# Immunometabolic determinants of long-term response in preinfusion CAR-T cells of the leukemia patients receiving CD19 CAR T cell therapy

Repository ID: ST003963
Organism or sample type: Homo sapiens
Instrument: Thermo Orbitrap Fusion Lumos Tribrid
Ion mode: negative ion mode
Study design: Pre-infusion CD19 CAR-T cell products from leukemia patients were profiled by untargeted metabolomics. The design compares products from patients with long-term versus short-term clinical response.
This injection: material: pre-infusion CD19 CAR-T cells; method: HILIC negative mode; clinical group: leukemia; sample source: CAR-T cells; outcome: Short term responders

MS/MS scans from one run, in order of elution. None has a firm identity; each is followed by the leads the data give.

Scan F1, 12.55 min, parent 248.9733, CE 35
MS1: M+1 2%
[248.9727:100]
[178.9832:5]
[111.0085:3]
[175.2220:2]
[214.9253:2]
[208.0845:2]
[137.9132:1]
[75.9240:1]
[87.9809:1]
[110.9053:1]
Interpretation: Reads as inorganic or metal-containing ion.

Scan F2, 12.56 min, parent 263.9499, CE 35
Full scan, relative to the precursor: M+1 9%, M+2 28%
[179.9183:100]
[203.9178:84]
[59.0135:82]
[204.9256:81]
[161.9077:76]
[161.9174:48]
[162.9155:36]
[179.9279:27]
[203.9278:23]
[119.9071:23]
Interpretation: Reads as inorganic or metal-containing ion.

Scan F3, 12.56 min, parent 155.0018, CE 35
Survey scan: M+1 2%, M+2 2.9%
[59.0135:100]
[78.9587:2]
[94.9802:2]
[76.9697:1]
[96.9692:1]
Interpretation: Best ion formula, uncertain: C3H7O5S-. The call may need more than this one scan.
Structure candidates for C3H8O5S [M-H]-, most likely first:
LLQ, O=S(=O)(O)CC(O)CO (45%)
2,2-dihydroxypropane-1-sulfonic acid, CC(O)(O)CS(=O)(=O)O (3%)
something else (52%)
Assigned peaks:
m/z 59.0135 C2H3O2- loss of CH4O3S
